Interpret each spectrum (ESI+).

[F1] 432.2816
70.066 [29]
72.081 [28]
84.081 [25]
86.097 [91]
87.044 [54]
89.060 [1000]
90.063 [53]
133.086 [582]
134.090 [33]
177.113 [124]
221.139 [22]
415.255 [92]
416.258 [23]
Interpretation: [M+NH4]+ of C18H38O10, probably Nonaethylene glycol, OCCOCCOCCOCCOCCOCCOCCOCCOCCO. Class: Organooxygen compounds. (p = 0.87). Observed at 2.7 min.
Assigned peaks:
- 87.044 = C4H7O2+
- 89.060 = C4H9O2+
- 133.086 = C6H13O3+
- 177.113 = C8H17O4+
- 415.255 = C18H39O10+ loss of NH3
Possible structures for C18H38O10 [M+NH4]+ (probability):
- Nonaethylene glycol, OCCOCCOCCOCCOCCOCCOCCOCCOCCO (0.87)
- not listed (0.13)

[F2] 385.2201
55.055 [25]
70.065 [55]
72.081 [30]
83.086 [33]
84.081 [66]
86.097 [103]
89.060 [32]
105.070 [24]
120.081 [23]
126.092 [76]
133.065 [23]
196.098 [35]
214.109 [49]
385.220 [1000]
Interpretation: Low-mass fragments fit 126.092 C7H12NO+, 120.081 C8H10N+, 105.070 C8H9+, 89.060 C4H9O2+, 86.097 C5H12N+, 84.081 C5H10N+, 83.086 C6H11+, 72.081 C4H10N+, 70.065 C4H8N+, 55.055 C4H7+. Possible markers: 120.081 (phenylalanine immonium), 89.060 (polyethylene glycol unit), 86.097 (leucine or isoleucine immonium). No confident formula. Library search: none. Observed at 2.9 min.

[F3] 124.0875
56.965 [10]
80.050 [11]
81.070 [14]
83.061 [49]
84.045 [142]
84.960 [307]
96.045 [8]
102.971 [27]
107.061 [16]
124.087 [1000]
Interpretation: Ion formula probably C6H10N3+. Possibly formed in the source. Observed at 4.0 min.

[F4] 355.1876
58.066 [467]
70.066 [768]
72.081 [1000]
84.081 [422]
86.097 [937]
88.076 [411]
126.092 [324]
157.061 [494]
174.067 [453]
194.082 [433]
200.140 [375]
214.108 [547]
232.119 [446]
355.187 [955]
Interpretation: Ion formula probably C17H27N2O6+. (p = 0.55). Observed at 2.5 min.
Assigned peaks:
- 58.066 = C3H8N+
- 70.066 = C4H8N+
- 72.081 = C4H10N+
- 84.081 = C5H10N+
- 86.097 = C5H12N+
- 88.076 = C4H10NO+
- 126.092 = C7H12NO+
- 157.061 = C6H9N2O3+
- 194.082 = C10H12NO3+
- 214.108 = C10H16NO4+
- 232.119 = C10H18NO5+
- 355.187 = C17H27N2O6+ (precursor)
Possible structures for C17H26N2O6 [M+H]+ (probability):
- CCN(CC)C(=O)COC(=O)C=CC(=O)OCC(=O)N1CCCCC1 (0.07)
- CC(C)CC(C(=O)O)N1CC2OC(C(=O)N3CCCCC3)C(O2)C1=O (0.04)
- not listed (0.89)

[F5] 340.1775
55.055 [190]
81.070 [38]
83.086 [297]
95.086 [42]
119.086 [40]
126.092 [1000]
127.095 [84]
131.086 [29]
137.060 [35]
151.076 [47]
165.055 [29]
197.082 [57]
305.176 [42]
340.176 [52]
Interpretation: Ion formula probably C17H26NO6+. (p = 0.86). Observed at 3.5 min.
Assigned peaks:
- 55.055 = C4H7+
- 83.086 = C6H11+
- 95.086 = C7H11+
- 126.092 = C7H12NO+
- 151.076 = C9H11O2+
- 197.082 = C10H13O4+
- 340.176 = C17H26NO6+ (precursor)

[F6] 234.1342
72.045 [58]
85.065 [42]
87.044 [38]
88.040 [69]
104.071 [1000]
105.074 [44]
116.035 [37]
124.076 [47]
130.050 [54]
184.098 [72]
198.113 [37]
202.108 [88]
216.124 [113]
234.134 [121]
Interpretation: [M+H]+ of C10H19NO5; best candidate, uncertain: Methyl pantothenate, COC(=O)CCNC(=O)C(O)C(C)(C)CO. (p = 0.65). Observed at 1.8 min.
Assigned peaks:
- 72.045 = C3H6NO+
- 85.065 = C5H9O+
- 88.040 = C3H6NO2+
- 104.071 = C4H10NO2+
- 124.076 = C7H10NO+
- 130.050 = C5H8NO3+
- 184.098 = C9H14NO3+ loss of CH6O2
- 202.108 = C9H16NO4+ loss of CH4O
- 216.124 = C10H18NO4+ loss of H2O
- 234.134 = C10H20NO5+ (precursor)
Possible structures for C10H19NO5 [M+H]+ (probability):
- Methyl pantothenate, COC(=O)CCNC(=O)C(O)C(C)(C)CO (0.65)
- not listed (0.35)

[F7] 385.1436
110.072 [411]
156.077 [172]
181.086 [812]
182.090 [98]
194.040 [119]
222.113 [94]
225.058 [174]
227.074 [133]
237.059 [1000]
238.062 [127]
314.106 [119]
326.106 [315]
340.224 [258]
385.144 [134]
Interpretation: Ion C17H25N2O6S+, likely [M+H]+ of C17H24N2O6S; structure open. (p = 0.72). Observed at 1.8 min.
Assigned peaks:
- 181.086 = C10H13O3+
- 194.040 = C10H10O2S+•
- 222.113 = C12H16NO3+
- 225.058 = C11H13O3S+
- 227.074 = C11H15O3S+
- 237.059 = C12H13O3S+
- 314.106 = C14H20NO5S+ loss of C3H5NO
- 326.106 = C15H20NO5S+ loss of C2H5NO
- 385.144 = C17H25N2O6S+ (precursor)

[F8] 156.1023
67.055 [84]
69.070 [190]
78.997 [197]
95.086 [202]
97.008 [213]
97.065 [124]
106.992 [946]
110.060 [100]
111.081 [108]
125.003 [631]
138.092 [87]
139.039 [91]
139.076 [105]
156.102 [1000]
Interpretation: Ion C8H14NO2+, likely [M+H]+ of C8H13NO2; structure open. Much of the strong signal is not assigned to this ion. Observed at 1.9 min.

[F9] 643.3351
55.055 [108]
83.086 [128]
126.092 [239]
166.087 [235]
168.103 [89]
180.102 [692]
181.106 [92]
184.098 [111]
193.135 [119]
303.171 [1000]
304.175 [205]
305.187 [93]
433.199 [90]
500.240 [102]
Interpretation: Low-mass fragments fit 168.103 C9H14NO2+, 126.092 C7H12NO+, 83.086 C6H11+, 55.055 C4H7+. Tentative formulas, best first: C33H47N4O9+ (score 0.09, explains 100%). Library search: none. Observed at 3.6 min.

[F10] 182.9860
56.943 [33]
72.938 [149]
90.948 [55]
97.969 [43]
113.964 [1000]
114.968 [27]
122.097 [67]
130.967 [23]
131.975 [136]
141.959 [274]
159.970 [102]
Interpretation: Likely inorganic or metal-containing ion. (p = 0.80). Observed at 3.7 min.

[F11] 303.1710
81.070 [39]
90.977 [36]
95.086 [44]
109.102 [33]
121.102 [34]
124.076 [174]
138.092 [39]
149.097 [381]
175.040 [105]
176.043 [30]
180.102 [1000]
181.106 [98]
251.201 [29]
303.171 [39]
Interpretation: Ion formula probably C17H23N2O3+. (p = 0.53). Observed at 4.2 min.
Assigned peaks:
- 95.086 = C7H11+
- 124.076 = C7H10NO+
- 149.097 = C10H13O+
- 175.040 = C10H7O3+
- 180.102 = C10H14NO2+
- 303.171 = C17H23N2O3+ (precursor)

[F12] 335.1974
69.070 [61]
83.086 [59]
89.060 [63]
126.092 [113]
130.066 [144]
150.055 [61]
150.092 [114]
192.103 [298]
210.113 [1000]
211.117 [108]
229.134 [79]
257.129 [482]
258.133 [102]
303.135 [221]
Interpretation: Low-mass fragments fit 150.092 C9H12NO+, 130.066 C9H8N+, 126.092 C7H12NO+, 89.060 C4H9O2+, 83.086 C6H11+, 69.070 C5H9+. Tentative formulas, best first: C18H27N2O4+ (score 0.37, explains 78%). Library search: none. Observed at 3.2 min.

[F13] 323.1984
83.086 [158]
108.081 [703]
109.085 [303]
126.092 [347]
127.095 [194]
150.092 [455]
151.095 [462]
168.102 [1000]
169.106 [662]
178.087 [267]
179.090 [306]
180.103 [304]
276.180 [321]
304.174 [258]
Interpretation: Low-mass fragments fit 150.092 C9H12NO+, 126.092 C7H12NO+, 108.081 C7H10N+, 83.086 C6H11+. No confident formula. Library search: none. Observed at 3.3 min.

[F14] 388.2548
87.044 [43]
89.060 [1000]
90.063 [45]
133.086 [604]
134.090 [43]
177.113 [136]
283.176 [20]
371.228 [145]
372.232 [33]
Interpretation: [M+NH4]+ of C16H34O9, probably Octaethylene glycol, OCCOCCOCCOCCOCCOCCOCCOCCO. Class: Organooxygen compounds. (p = 0.90). Observed at 2.4 min.
Assigned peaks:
- 87.044 = C4H7O2+
- 89.060 = C4H9O2+
- 133.086 = C6H13O3+
- 177.113 = C8H17O4+
- 371.228 = C16H35O9+ loss of NH3
Possible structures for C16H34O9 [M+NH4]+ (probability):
- Octaethylene glycol, OCCOCCOCCOCCOCCOCCOCCOCCO (0.90)
- not listed (0.10)

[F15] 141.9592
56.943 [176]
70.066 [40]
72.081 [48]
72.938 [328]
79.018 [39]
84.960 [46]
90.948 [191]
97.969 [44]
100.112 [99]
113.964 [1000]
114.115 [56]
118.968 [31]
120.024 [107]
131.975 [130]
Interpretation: Likely inorganic or metal-containing ion. (p = 0.80). Observed at 4.0 min.

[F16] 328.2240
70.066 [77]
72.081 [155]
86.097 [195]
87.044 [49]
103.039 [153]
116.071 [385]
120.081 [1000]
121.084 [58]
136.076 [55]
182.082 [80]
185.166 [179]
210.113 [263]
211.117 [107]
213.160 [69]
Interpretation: [M+H]+ of C16H29N3O4; a weak lead is Leu-Val-Pro, CC(C)CC(N)C(=O)NC(C(=O)N1CCCC1C(=O)O)C(C)C or something close to it. Class: Carboxylic acids and derivatives. (p = 0.52). Observed at 2.1 min.
Assigned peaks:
- 70.066 = C4H8N+
- 72.081 = C4H10N+
- 86.097 = C5H12N+
- 87.044 = C4H7O2+
- 103.039 = C4H7O3+
- 116.071 = C5H10NO2+
- 120.081 = C8H10N+
- 136.076 = C8H10NO+
- 182.082 = C9H12NO3+
- 185.166 = C10H21N2O+
- 210.113 = C11H16NO3+
- 213.160 = C11H21N2O2+
Possible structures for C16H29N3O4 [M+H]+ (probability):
- Val-Ile-Pro, CCC(C)C(NC(=O)C(N)C(C)C)C(=O)N1CCCC1C(=O)O (0.15)
- Val-Leu-Pro, CC(C)CC(NC(=O)C(N)C(C)C)C(=O)N1CCCC1C(=O)O (0.14)
- Leu-Val-Pro, CC(C)CC(N)C(=O)NC(C(=O)N1CCCC1C(=O)O)C(C)C (0.08)
- Ile-Val-Pro, CCC(C)C(N)C(=O)NC(C(=O)N1CCCC1C(=O)O)C(C)C (0.05)
- not listed (0.58)

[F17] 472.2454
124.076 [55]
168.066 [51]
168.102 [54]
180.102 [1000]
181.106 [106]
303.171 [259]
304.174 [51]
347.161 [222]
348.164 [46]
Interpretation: Tentative formulas, best first: C25H34N3O6+ (score 0.51, explains 89%). The first would be C25H33N3O6 as [M+H]+. Assuming C25H34N3O6+: fragment formulas: 347.161 C18H23N2O5+, 303.171 C17H23N2O3+, 180.102 C10H14NO2+, 168.102 C9H14NO2+, 168.066 C8H10NO3+, 124.076 C7H10NO+. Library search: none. Observed at 3.4 min.

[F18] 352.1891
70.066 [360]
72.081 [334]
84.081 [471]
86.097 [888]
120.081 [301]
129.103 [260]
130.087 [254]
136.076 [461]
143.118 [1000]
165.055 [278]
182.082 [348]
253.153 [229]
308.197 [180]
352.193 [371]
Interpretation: [M+H]+ of C17H25N3O5; a weak lead is Gly-Leu-Tyr, CC(C)CC(NC(=O)CN)C(=O)NC(Cc1ccc(O)cc1)C(=O)O or something close to it. (p = 0.51). Observed at 2.3 min.
Assigned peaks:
- 70.066 = C4H8N+
- 72.081 = C4H10N+
- 84.081 = C5H10N+
- 86.097 = C5H12N+
- 120.081 = C8H10N+
- 129.103 = C6H13N2O+
- 130.087 = C6H12NO2+
- 136.076 = C8H10NO+
- 143.118 = C7H15N2O+
- 165.055 = C9H9O3+
- 182.082 = C9H12NO3+
- 308.197 = C16H26N3O3+ loss of CO2
Possible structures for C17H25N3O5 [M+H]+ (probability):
- Gly-Leu-Tyr, CC(C)CC(NC(=O)CN)C(=O)NC(Cc1ccc(O)cc1)C(=O)O (0.15)
- Gly-Ile-Tyr, CCC(C)C(NC(=O)CN)C(=O)NC(Cc1ccc(O)cc1)C(=O)O (0.11)
- not listed (0.74)

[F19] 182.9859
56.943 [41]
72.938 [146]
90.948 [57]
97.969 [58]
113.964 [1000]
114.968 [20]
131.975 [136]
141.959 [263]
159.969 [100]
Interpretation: Likely inorganic or metal-containing ion. (p = 0.80). Observed at 4.2 min.

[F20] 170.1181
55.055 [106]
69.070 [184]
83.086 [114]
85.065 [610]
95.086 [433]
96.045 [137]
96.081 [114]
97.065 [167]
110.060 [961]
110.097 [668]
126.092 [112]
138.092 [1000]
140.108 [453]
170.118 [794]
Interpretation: Ion C9H16NO2+, likely [M+H]+ of C9H15NO2; structure open. (p = 0.83). Observed at 2.2 min.
Assigned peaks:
- 55.055 = C4H7+
- 69.070 = C5H9+
- 83.086 = C6H11+ loss of C3H5NO2
- 85.065 = C5H9O+ loss of C4H7NO
- 95.086 = C7H11+ loss of C2H5NO2
- 96.045 = C5H6NO+ loss of C4H10O
- 96.081 = C6H10N+ loss of C3H6O2
- 97.065 = C6H9O+ loss of C3H7NO
- 110.060 = C6H8NO+ loss of C3H8O
- 110.097 = C7H12N+ loss of C2H4O2
- 126.092 = C7H12NO+ loss of C2H4O
- 138.092 = C8H12NO+ loss of CH4O
- 140.108 = C8H14NO+ loss of CH2O
- 170.118 = C9H16NO2+ (precursor)

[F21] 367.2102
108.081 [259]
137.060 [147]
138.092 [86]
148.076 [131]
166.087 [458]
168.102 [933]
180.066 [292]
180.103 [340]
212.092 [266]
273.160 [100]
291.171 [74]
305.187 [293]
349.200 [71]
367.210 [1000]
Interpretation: Ion formula probably C18H32NaO6+. This ion alone may not settle the call. Much of the strong signal is not assigned to this ion. Observed at 3.2 min.

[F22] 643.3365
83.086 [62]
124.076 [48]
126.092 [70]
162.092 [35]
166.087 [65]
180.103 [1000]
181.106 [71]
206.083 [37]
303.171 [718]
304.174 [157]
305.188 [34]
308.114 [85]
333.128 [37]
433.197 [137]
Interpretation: Low-mass fragments fit 126.092 C7H12NO+, 83.086 C6H11+. No confident formula. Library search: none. Observed at 4.1 min.

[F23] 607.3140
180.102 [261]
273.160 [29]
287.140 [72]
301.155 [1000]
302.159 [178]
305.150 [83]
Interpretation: Ion formula probably C33H43N4O7+. Class: Tetrapyrroles and derivatives. (p = 0.81). Observed at 4.0 min.
Assigned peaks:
- 180.102 = C10H14NO2+
- 287.140 = C16H19N2O3+
- 301.155 = C17H21N2O3+
- 305.150 = C16H21N2O4+

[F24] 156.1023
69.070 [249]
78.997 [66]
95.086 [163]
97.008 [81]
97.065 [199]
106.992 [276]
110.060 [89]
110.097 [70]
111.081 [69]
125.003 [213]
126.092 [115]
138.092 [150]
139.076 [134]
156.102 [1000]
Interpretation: Ion C8H14NO2+, likely [M+H]+ of C8H13NO2; structure open. (p = 0.79). Observed at 2.2 min.
Assigned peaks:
- 69.070 = C5H9+ loss of C3H5NO2
- 95.086 = C7H11+ loss of CH3NO2
- 97.065 = C6H9O+ loss of C2H5NO
- 110.060 = C6H8NO+ loss of C2H6O
- 110.097 = C7H12N+ loss of CH2O2
- 111.081 = C7H11O+ loss of CH3NO
- 126.092 = C7H12NO+ loss of CH2O
- 138.092 = C8H12NO+ loss of H2O
- 139.076 = C8H11O2+ loss of NH3
- 156.102 = C8H14NO2+ (precursor)

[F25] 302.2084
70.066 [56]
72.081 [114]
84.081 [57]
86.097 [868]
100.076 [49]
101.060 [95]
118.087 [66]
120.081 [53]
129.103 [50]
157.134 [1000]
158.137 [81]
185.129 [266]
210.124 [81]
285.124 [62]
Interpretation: [M+H]+ of C14H27N3O4; a weak lead is Ala-Ile-Val, CCC(C)C(NC(=O)C(C)N)C(=O)NC(C(=O)O)C(C)C or something close to it. (p = 0.55). Observed at 2.0 min.
Assigned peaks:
- 70.066 = C4H8N+
- 72.081 = C4H10N+
- 84.081 = C5H10N+
- 86.097 = C5H12N+
- 100.076 = C5H10NO+
- 101.060 = C5H9O2+
- 118.087 = C5H12NO2+
- 120.081 = C8H10N+
- 129.103 = C6H13N2O+
- 157.134 = C8H17N2O+
- 185.129 = C9H17N2O2+
Possible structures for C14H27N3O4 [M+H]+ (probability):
- Ala-Ile-Val, CCC(C)C(NC(=O)C(C)N)C(=O)NC(C(=O)O)C(C)C (0.55)
- Ala-Leu-Val, CC(C)CC(NC(=O)C(C)N)C(=O)NC(C(=O)O)C(C)C (0.06)
- not listed (0.39)

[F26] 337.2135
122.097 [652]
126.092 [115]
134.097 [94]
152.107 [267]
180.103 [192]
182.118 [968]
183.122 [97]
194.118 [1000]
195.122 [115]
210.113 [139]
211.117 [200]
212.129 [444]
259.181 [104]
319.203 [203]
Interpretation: Ion formula probably C18H29N2O4+. This scan alone may not settle the call. (p = 0.71). Observed at 3.4 min.
Assigned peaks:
- 122.097 = C8H12N+
- 126.092 = C7H12NO+
- 134.097 = C9H12N+
- 152.107 = C9H14NO+
- 180.103 = C10H14NO2+
- 182.118 = C10H16NO2+
- 194.118 = C11H16NO2+
- 210.113 = C11H16NO3+
- 212.129 = C11H18NO3+
- 259.181 = C16H23N2O+ loss of C2H6O3
- 319.203 = C18H27N2O3+ loss of H2O

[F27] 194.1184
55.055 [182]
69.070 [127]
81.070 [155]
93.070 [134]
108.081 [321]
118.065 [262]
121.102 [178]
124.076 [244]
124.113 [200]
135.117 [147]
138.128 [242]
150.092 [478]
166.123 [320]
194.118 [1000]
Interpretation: Ion formula probably C11H16NO2+. (p = 0.78). Observed at 3.0 min.
Assigned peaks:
- 55.055 = C4H7+
- 69.070 = C5H9+
- 81.070 = C6H9+
- 93.070 = C7H9+
- 108.081 = C7H10N+ loss of C4H6O2
- 118.065 = C8H8N+ loss of C3H8O2
- 121.102 = C9H13+ loss of C2H3NO2
- 124.076 = C7H10NO+ loss of C4H6O
- 124.113 = C8H14N+ loss of C3H2O2
- 135.117 = C10H15+ loss of CHNO2
- 138.128 = C9H16N+ loss of C2O2
- 150.092 = C9H12NO+ loss of C2H4O
- 166.123 = C10H16NO+ loss of CO
- 194.118 = C11H16NO2+ (precursor)

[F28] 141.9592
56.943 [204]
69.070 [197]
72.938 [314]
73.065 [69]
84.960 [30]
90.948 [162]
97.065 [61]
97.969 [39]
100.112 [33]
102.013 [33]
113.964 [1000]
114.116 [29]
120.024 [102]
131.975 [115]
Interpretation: Likely inorganic or metal-containing ion. (p = 0.80). Observed at 2.0 min.

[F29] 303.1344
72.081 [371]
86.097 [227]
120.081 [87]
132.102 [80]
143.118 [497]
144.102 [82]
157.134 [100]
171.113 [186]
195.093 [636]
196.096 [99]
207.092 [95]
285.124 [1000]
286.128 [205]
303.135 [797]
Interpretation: Ion C16H19N2O4+, likely [M+H]+ of C16H18N2O4; structure open. This scan alone may not settle the call. (p = 0.79). Observed at 2.1 min.
Assigned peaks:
- 72.081 = C4H10N+
- 86.097 = C5H12N+
- 120.081 = C8H10N+
- 132.102 = C6H14NO2+
- 144.102 = C7H14NO2+
- 171.113 = C8H15N2O2+
- 195.093 = C13H11N2+
- 207.092 = C14H11N2+ loss of C2H8O4
- 285.124 = C16H17N2O3+ loss of H2O
- 303.135 = C16H19N2O4+ (precursor)
Possible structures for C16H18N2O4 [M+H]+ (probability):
- Aspergillspin B, OCC(O)C(O)CC(O)c1nccc2c1[nH]c1ccccc12 (0.42)
- not listed (0.58)

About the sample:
Source: Homo sapiens
Acquired on: Q Exactive
Material form: lyophilized
Method: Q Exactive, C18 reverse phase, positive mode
Extract: methanol-water (1:1)
Material: feces
Treatment: vegan diet
Title: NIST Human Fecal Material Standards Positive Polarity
